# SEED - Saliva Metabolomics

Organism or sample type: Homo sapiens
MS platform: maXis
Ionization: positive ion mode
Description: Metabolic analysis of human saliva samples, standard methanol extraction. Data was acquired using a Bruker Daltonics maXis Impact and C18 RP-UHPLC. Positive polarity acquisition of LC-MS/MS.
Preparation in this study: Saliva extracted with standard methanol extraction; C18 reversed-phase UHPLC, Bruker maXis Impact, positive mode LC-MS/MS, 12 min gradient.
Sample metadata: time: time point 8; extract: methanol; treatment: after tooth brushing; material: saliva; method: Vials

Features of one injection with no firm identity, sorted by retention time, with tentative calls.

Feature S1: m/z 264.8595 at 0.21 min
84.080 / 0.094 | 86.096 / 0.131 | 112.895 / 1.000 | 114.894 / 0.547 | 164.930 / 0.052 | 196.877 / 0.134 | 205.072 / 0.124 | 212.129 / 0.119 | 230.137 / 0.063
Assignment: Unknown.

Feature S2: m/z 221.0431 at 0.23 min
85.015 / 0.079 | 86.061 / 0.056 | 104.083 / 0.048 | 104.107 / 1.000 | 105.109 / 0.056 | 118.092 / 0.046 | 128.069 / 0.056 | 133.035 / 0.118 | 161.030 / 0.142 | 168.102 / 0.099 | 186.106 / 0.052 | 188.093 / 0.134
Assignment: Low-mass fragments fit 86.061 C4H8NO+.

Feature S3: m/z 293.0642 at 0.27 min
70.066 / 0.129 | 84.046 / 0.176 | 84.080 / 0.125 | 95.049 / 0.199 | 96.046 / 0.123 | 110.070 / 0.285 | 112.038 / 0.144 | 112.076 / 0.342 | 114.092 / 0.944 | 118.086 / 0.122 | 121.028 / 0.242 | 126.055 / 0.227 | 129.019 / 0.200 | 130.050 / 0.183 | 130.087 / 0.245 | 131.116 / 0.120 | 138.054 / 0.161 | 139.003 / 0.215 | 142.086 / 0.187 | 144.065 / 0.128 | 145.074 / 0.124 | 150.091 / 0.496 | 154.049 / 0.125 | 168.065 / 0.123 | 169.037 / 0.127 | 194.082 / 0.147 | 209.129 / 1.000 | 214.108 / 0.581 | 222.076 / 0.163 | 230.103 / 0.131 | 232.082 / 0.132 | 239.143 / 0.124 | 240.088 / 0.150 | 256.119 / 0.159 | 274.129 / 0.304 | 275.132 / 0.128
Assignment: Low-mass fragments fit 144.065 C6H10NO3+, 130.050 C5H8NO3+, 129.019 C5H5O4+, 118.086 C5H12NO2+, 112.076 C6H10NO+, 84.080 C5H10N+, 70.066 C4H8N+.

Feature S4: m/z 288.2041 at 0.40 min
70.065 / 0.655 "C4H8N+" | 72.080 / 0.168 "C4H10N+" | 83.059 / 0.060 | 84.044 / 0.088 "C4H6NO+" | 86.098 / 0.106 "C5H12N+" | 95.061 / 0.126 "C5H7N2+" | 98.061 / 0.065 "C5H8NO+" | 100.075 / 0.081 | 110.072 / 0.522 "C5H8N3+" | 111.054 / 0.065 | 112.087 / 0.402 "C5H10N3+" | 116.072 / 0.196 | 123.055 / 0.082 "C6H7N2O+" | 129.102 / 0.068 "C6H13N2O+" | 130.086 / 0.079 | 136.075 / 0.088 | 140.076 / 0.070 | 143.118 / 0.099 "C7H15N2O+" | 152.083 / 0.060 "C7H10N3O+" | 157.111 / 0.107 | 158.093 / 0.205 "C6H12N3O2+" | 159.029 / 0.066 | 166.124 / 0.118 "C10H16NO+" | 173.130 / 0.088 | 175.119 / 1.000 "C6H15N4O2+" | 176.121 / 0.088 | 204.042 / 0.229 | 208.145 / 0.090 "C11H18N3O+ (loss of CH8N2O2)" | 212.130 / 0.113 | 225.100 / 0.076 | 225.171 / 0.105 "C11H21N4O+ (loss of CH5NO2)" | 228.171 / 0.122 "C11H22N3O2+ (loss of CH4N2O)" | 229.153 / 0.270 | 271.177 / 0.311 "C12H23N4O3+ (loss of NH3)" | 272.179 / 0.078 | 288.204 / 0.566 "C12H26N5O3+ (precursor)"
Assignment: [M+H]+ of C12H25N5O3; a weak lead is CCC(C)C(NC(=O)C(N)CCCN=C(N)N)C(=O)O or something close to it. Likely class: Carboxylic acids and derivatives. (p = 0.60).
Candidates for C12H25N5O3 [M+H]+, with the chance of each: 0.08 Arginylleucine, CC(C)CC(NC(=O)C(N)CCCNC(=N)N)C(=O)O; 0.06 CCC(C)C(NC(=O)C(N)CCCN=C(N)N)C(=O)O; 0.86 none of these

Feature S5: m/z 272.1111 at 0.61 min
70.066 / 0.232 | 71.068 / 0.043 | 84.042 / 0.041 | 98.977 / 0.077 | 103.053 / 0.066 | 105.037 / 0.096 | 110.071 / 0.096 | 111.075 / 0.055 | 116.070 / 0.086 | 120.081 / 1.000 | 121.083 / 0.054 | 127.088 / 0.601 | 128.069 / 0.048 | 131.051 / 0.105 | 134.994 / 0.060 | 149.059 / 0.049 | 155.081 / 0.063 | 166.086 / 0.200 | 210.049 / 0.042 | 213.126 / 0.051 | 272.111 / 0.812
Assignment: Low-mass fragments fit 127.088 C6H11N2O+, 120.081 C8H10N+, 116.070 C5H10NO2+, 110.071 C5H8N3+, 70.066 C4H8N+. Commonly read as 120.081 (phenylalanine immonium), 70.066 (proline immonium), though other structures fit.

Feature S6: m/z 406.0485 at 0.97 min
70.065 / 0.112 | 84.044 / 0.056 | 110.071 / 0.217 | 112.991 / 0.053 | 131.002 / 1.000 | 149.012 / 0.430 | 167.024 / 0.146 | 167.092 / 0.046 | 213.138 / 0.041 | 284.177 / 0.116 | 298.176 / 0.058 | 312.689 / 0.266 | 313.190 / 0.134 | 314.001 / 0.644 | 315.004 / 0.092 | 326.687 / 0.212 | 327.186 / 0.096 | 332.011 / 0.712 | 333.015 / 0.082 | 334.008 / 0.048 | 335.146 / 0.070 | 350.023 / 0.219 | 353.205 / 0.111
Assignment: Low-mass fragments fit 110.071 C5H8N3+, 84.044 C4H6NO+, 70.065 C4H8N+. Commonly read as 110.071 (histidine immonium), though other structures fit.

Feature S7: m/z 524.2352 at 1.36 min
86.097 / 0.171 "C5H12N+" | 133.061 / 0.136 "C4H9N2O3+" | 136.076 / 1.000 "C8H10NO+" | 137.079 / 0.095 | 171.040 / 0.042 "C6H7N2O4+" | 185.056 / 0.047 "C7H9N2O4+" | 213.051 / 0.089 "C8H9N2O5+" | 230.077 / 0.071 "C8H12N3O5+" | 231.062 / 0.196 "C8H11N2O6+" | 248.089 / 0.257 "C8H14N3O6+" | 249.160 / 0.484 "C14H21N2O2+" | 250.164 / 0.101 | 251.104 / 0.114 "C12H15N2O4+" | 277.156 / 0.099 "C15H21N2O3+" | 279.098 / 0.140 "C13H15N2O5+" | 392.182 / 0.074 "C19H26N3O6+" | 411.153 / 0.059 "C17H23N4O8+"
Assignment: Ion C23H34N5O9+, likely [M+H]+ of C23H33N5O9; structure open. Likely class: Polypeptides. (p = 0.97).
Candidates for C23H33N5O9 [M+H]+, with the chance of each: 0.07 CCC(C)C(N)C(=O)NC(Cc1ccc(O)cc1)C(=O)NC(CC(=O)O)C(=O)NC(CC(N)=O)C(=O)O (in silico); 0.06 CC(C)CC(N)C(=O)NC(Cc1ccc(O)cc1)C(=O)NC(CC(=O)O)C(=O)NC(CC(N)=O)C(=O)O (in silico); 0.87 none of these

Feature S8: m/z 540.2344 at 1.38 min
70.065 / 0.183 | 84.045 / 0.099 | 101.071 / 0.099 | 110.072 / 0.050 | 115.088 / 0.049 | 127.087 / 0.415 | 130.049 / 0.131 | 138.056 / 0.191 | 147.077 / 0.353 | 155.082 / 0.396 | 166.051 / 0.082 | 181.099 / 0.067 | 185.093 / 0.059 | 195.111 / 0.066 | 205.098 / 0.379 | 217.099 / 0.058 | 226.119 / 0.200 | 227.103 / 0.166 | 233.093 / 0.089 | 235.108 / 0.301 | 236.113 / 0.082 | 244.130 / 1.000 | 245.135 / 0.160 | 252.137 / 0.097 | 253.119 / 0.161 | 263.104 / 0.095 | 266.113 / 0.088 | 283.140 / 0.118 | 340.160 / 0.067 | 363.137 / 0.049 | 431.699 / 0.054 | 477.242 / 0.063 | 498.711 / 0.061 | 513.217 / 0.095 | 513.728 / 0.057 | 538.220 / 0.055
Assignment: Low-mass fragments fit 147.077 C5H11N2O3+, 138.056 C7H8NO2+, 101.071 C4H9N2O+, 84.045 C4H6NO+, 70.065 C4H8N+. Commonly read as 70.065 (proline immonium), though other structures fit. Candidate ion formulas, none certain: C28H34N3O8+ (88% of fragment height).

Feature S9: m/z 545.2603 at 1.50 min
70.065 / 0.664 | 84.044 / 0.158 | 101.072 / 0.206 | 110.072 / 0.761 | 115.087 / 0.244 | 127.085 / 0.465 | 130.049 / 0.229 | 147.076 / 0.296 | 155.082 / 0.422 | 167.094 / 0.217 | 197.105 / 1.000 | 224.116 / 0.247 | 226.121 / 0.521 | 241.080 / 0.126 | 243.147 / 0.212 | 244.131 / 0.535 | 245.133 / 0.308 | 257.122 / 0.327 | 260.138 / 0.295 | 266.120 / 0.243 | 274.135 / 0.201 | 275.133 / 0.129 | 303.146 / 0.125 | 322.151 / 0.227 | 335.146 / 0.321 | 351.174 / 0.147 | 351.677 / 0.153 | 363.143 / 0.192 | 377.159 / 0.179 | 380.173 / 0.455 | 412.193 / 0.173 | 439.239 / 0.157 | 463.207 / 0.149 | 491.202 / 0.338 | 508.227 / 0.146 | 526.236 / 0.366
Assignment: Low-mass fragments fit 147.076 C5H11N2O3+, 115.087 C5H11N2O+, 84.044 C4H6NO+, 70.065 C4H8N+. Commonly read as 84.044 (glutamate or glutamine fragment), 70.065 (proline immonium), though other structures fit.

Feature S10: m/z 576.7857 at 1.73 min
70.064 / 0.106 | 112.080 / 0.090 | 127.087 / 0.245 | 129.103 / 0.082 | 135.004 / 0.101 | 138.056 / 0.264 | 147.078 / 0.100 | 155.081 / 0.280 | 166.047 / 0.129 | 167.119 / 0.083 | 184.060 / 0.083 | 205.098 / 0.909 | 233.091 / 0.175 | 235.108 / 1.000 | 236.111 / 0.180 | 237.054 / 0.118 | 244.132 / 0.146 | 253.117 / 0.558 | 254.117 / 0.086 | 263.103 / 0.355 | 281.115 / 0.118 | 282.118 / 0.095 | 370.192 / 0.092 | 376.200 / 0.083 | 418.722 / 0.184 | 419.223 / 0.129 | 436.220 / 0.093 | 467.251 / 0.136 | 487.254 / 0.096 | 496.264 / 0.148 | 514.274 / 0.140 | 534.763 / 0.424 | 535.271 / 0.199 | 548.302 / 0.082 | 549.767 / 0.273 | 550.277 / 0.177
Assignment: Low-mass fragments fit 167.119 C9H15N2O+, 138.056 C7H8NO2+, 129.103 C6H13N2O+, 127.087 C6H11N2O+.

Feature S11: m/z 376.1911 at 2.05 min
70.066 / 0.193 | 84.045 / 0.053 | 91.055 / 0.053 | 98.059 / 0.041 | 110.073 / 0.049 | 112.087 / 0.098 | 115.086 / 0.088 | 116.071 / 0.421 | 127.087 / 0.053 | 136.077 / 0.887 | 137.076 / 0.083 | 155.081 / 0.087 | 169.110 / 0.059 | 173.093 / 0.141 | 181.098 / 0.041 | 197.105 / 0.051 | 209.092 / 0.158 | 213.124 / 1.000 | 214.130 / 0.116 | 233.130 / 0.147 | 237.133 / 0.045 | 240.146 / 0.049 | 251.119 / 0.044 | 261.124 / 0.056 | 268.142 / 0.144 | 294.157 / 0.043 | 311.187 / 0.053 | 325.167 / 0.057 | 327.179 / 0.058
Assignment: Low-mass fragments fit 136.077 C8H10NO+, 127.087 C6H11N2O+, 116.071 C5H10NO2+, 115.086 C5H11N2O+, 91.055 C7H7+, 84.045 C4H6NO+, 70.066 C4H8N+. Commonly read as 136.077 (tyrosine immonium), 70.066 (proline immonium), though other structures fit. Candidate ion formulas, none certain: C16H30N3O5S+ (92% of fragment height).

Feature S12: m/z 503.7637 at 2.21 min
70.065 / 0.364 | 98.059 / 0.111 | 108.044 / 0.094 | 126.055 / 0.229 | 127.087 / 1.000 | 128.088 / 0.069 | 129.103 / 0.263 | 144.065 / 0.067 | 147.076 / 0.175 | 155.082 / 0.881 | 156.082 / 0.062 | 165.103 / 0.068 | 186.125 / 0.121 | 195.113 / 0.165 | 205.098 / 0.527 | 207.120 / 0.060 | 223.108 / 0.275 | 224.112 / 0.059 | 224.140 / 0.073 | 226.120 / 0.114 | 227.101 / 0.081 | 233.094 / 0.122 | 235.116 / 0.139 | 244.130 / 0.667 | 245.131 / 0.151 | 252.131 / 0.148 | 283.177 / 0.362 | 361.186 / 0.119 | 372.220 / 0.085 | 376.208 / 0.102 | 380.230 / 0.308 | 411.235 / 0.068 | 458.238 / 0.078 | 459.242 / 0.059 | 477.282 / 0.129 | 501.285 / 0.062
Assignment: Low-mass fragments fit 147.076 C5H11N2O3+, 129.103 C6H13N2O+, 126.055 C6H8NO2+, 70.065 C4H8N+. Commonly read as 70.065 (proline immonium), though other structures fit.

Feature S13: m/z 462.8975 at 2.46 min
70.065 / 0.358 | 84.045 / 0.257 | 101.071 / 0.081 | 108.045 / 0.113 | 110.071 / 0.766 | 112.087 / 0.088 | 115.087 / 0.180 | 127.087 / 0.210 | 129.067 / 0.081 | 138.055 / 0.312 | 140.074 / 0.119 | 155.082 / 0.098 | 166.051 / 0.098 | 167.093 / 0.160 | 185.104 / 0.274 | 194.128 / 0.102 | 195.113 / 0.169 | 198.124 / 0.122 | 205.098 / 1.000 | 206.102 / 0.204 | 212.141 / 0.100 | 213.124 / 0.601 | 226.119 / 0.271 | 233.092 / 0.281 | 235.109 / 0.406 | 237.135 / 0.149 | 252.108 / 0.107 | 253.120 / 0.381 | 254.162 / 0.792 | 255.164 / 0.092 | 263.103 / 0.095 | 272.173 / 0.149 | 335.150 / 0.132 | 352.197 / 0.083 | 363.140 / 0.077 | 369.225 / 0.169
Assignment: Low-mass fragments fit 155.082 C7H11N2O2+, 115.087 C5H11N2O+, 112.087 C5H10N3+, 110.071 C5H8N3+, 108.045 C6H6NO+, 101.071 C4H9N2O+, 84.045 C4H6NO+, 70.065 C4H8N+. Commonly read as 110.071 (histidine immonium), 84.045 (glutamate or glutamine fragment), 70.065 (proline immonium), though other structures fit.

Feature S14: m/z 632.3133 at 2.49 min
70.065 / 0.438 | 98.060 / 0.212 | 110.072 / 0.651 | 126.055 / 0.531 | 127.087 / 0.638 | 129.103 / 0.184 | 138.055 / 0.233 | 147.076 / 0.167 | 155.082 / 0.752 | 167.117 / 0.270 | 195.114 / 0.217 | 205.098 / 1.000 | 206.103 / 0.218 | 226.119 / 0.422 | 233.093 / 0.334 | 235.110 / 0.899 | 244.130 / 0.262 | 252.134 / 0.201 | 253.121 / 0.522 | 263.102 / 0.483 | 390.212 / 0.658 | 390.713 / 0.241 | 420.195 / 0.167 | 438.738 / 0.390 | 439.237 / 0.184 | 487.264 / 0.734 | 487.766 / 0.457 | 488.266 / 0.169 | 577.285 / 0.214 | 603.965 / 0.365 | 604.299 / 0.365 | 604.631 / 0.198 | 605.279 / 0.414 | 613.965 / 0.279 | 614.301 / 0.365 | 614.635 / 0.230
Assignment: Precursor loses H2O to 614.301. Low-mass fragments fit 147.076 C5H11N2O3+, 129.103 C6H13N2O+, 70.065 C4H8N+. Commonly read as 70.065 (proline immonium), though other structures fit.

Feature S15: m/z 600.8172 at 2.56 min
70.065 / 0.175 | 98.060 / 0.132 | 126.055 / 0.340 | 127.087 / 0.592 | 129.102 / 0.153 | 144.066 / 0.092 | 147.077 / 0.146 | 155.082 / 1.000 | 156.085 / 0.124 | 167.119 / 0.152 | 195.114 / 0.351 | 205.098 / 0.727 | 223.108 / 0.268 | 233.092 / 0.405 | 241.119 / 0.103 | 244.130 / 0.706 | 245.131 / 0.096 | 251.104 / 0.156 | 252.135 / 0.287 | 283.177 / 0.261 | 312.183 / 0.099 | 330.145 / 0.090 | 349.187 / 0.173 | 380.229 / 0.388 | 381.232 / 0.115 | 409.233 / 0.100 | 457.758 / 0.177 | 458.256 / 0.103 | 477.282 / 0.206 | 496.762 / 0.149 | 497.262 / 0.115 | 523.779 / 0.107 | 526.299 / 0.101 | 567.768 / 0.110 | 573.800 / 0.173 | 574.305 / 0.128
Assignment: Low-mass fragments fit 167.119 C9H15N2O+, 144.066 C6H10NO3+, 70.065 C4H8N+. Commonly read as 70.065 (proline immonium), though other structures fit.

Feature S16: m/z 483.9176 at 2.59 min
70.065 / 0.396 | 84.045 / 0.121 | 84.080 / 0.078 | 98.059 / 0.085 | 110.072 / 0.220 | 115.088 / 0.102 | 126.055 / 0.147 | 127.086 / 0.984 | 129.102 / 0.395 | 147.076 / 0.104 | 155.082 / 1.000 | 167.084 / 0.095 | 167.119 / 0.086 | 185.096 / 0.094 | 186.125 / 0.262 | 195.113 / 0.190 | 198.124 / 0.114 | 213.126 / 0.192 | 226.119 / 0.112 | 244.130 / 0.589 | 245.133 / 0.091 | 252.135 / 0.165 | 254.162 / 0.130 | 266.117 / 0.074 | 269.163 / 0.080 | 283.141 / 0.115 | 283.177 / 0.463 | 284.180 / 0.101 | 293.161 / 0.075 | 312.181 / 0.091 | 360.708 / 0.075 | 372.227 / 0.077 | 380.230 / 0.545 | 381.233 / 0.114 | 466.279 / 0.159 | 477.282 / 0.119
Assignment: Low-mass fragments fit 167.119 C9H15N2O+, 147.076 C5H11N2O3+, 84.080 C5H10N+, 84.045 C4H6NO+, 70.065 C4H8N+. Commonly read as 70.065 (proline immonium), though other structures fit.
